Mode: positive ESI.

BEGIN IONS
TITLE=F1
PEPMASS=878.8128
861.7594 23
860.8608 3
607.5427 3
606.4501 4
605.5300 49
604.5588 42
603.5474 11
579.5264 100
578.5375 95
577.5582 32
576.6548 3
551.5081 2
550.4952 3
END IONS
Ion formula C55H106NO6+; adduct and structure open. What was isolated is the M+2 isotope of that ion. Retention 28.2 min.

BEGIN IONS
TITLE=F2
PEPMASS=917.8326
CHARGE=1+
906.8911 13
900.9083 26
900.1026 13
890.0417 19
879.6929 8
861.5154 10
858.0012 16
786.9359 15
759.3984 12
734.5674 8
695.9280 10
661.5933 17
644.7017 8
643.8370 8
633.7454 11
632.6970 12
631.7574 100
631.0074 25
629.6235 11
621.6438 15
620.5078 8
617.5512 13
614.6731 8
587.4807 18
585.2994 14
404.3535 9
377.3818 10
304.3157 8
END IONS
Ion formula probably C57H109N2O6+. Another ion of the same compound would help confirm this. Retention 28.2 min.

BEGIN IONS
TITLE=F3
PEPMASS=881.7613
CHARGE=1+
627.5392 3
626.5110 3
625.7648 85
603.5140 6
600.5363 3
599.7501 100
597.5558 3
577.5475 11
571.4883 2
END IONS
Ion formula C55H102NaO6+; adduct and structure open. This scan alone may not settle the call. Retention 28.2 min.

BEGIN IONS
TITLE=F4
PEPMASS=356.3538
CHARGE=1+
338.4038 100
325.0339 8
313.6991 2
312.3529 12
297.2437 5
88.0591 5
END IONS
Ion formula probably C22H46NO2+. Much of the strong signal is not assigned to this ion. Retention 28.3 min.

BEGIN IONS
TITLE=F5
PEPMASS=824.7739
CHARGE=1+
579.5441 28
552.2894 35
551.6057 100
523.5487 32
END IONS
Ion formula C51H102NO6+; adduct and structure open. Retention 28.3 min.

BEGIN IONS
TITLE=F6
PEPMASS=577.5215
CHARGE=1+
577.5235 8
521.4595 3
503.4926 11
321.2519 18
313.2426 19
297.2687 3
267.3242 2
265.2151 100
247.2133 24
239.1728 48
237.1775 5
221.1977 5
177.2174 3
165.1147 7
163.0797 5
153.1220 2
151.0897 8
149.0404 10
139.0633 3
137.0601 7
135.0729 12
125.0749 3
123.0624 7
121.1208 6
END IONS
Ion formula probably C37H69O4+. This scan alone may not settle the call. Much of the strong signal is not assigned to this ion. Retention 28.3 min.

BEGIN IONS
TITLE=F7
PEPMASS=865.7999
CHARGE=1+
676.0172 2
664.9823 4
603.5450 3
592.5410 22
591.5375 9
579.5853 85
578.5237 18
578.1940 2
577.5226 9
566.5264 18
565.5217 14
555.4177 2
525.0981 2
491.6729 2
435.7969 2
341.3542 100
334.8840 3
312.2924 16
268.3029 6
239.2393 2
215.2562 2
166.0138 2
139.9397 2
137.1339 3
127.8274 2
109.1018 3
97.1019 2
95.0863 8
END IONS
Ion formula probably C53H105N2O6+. This scan alone may not settle the call. Retention 28.3 min.
Peaks:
m/z 591.5375 C38H71O4+
m/z 579.5853 C37H75N2O2+
m/z 577.5226 C37H69O4+
m/z 565.5217 C36H69O4+
m/z 341.3542 C21H45N2O+
m/z 312.2924 C19H38NO2+
m/z 95.0863 C7H11+

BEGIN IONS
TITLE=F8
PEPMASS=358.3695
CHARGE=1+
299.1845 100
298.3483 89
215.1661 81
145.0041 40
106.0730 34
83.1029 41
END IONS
Ion formula probably C22H48NO2+. Retention 28.4 min.

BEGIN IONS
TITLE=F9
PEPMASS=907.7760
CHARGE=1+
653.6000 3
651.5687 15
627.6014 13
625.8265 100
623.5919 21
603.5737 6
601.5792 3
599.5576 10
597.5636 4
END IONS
Ion formula C57H104NaO6+; adduct and structure open. This scan alone may not settle the call. Retention 28.4 min.

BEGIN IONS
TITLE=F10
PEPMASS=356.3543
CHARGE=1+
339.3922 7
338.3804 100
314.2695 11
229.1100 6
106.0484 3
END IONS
Ion formula C22H46NO2+; adduct and structure open. Much of the strong signal is not assigned to this ion. Retention 28.4 min.

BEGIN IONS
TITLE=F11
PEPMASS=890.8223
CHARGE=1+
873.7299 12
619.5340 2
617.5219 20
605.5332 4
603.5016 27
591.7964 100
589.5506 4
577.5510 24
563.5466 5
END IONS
Ion formula probably C56H108NO6+. Retention 28.4 min.

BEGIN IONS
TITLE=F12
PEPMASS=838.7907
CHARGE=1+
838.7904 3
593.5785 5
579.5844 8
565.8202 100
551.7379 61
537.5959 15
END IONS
Ion formula probably C52H104NO6+. This scan alone may not settle the call. Much of the strong signal is not assigned to this ion. Retention 28.4 min.

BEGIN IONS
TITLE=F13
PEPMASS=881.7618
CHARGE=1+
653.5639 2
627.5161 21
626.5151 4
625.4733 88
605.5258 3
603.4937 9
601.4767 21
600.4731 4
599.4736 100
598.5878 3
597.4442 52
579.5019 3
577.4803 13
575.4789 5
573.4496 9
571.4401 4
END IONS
Ion formula C55H102NaO6+; adduct and structure open. This scan alone may not settle the call. Much of the strong signal is not assigned to this ion. Retention 28.4 min.

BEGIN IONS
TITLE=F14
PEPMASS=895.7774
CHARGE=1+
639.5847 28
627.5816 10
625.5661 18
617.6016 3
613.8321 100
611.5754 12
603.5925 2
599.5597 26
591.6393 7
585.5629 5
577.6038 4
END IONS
Ion formula C56H104NaO6+; adduct and structure open. This scan alone may not settle the call. Retention 28.5 min.

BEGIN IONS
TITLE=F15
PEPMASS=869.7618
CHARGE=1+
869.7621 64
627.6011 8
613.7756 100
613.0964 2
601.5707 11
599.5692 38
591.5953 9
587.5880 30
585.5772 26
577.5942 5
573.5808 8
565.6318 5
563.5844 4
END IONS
Ion formula probably C56H101O6+. This scan alone may not settle the call. Much of the strong signal is not assigned to this ion. Retention 28.5 min.

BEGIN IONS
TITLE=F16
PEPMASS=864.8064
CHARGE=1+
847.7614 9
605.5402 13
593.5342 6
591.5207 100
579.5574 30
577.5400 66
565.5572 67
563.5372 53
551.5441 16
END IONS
Ion formula probably C54H106NO6+. Retention 28.6 min.

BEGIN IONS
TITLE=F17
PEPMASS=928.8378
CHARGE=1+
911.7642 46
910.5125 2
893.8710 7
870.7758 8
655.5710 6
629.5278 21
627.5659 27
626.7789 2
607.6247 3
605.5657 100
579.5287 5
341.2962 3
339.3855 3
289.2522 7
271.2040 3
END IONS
Ion formula C59H110NO6+; adduct and structure open. This scan alone may not settle the call. Retention 28.6 min.

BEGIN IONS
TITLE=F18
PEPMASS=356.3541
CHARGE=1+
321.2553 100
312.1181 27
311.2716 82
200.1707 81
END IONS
Ion formula C22H46NO2+; adduct and structure open. Much of the strong signal is not assigned to this ion. Retention 28.6 min.

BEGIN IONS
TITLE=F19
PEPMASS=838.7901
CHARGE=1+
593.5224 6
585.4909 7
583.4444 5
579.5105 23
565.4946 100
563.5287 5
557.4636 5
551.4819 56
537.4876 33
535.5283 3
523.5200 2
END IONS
Ion formula probably C52H104NO6+. This scan alone may not settle the call. Much of the strong signal is not assigned to this ion. Retention 28.6 min.

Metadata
Source: Homo sapiens
MS platform: LTQ Orbitrap Velos
Preparation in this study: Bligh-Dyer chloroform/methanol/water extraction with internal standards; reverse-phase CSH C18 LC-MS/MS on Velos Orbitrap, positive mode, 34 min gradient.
Sample: time: 48 h; treatment: viral protein NSP1 plasmid; material: cells; strain: HEK293T
Study: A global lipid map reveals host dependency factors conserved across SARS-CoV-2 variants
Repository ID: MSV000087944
